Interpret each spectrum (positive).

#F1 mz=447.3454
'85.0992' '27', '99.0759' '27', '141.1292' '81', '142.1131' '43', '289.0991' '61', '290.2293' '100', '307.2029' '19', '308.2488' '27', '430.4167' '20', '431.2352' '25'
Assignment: Tentative composition C28H47O4+. Some main peaks are unassigned, so the spectrum may be mixed. It comes off at 1345 s.

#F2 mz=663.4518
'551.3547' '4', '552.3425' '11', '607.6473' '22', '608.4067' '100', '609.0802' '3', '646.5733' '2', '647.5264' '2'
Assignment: Composition C42H64O4P+; not identified further. A better scan would help confirm this. Some main peaks are unassigned, so the spectrum may be mixed. It comes off at 1351 s.

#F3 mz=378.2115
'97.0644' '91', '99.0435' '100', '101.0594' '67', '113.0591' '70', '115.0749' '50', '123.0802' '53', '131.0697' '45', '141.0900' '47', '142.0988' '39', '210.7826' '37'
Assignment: Tentative composition C17H32NO8+. A better scan would help confirm this. Estimated probability 0.75. It comes off at 1351 s.
Peak formulas, by exact mass: m/z 141.0900 C8H13O2+; m/z 131.0697 C6H11O3+; m/z 123.0802 C8H11O+; m/z 115.0749 C6H11O2+; m/z 113.0591 C6H9O2+; m/z 101.0594 C5H9O2+; m/z 99.0435 C5H7O2+; m/z 97.0644 C6H9O+

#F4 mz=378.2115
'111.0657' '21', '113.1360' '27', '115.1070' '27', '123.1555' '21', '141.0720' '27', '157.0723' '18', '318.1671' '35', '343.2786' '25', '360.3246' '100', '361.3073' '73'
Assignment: Tentative composition C17H32NO8+. A better scan would help confirm this. It comes off at 1352 s.

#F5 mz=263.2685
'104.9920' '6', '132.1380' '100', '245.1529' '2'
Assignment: Tentative composition C14H35N2O2+. Estimated probability 0.74. It comes off at 1352 s.
Peak formulas, by exact mass: m/z 132.1380 C7H18NO+ loss of C7H17NO

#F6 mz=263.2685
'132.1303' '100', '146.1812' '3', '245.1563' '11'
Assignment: Tentative composition C14H35N2O2+. A better scan would help confirm this. Some main peaks are unassigned, so the spectrum may be mixed. It comes off at 1353 s.

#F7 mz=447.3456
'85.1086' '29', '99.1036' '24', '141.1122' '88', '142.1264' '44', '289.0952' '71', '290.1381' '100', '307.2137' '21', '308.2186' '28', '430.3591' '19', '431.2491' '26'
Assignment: Tentative composition C28H47O4+. A better scan would help confirm this. Some main peaks are unassigned, so the spectrum may be mixed. It comes off at 1356 s.

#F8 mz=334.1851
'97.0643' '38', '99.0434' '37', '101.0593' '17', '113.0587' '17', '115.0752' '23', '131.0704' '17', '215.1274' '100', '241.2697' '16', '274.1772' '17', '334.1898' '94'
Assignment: Tentative composition C15H28NO7+. The call may need more than this one scan. Estimated probability 0.82. It comes off at 1356 s.
Peak formulas, by exact mass: m/z 334.1898 precursor; m/z 215.1274 C11H19O4+ loss of C4H9NO3; m/z 131.0704 C6H11O3+; m/z 115.0752 C6H11O2+; m/z 113.0587 C6H9O2+; m/z 101.0593 C5H9O2+; m/z 99.0434 C5H7O2+; m/z 97.0643 C6H9O+

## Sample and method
Acquired on: LTQ Velos ETD
Run type: blank
Method: LC-MS/MS lipidomics positive mode
Dataset: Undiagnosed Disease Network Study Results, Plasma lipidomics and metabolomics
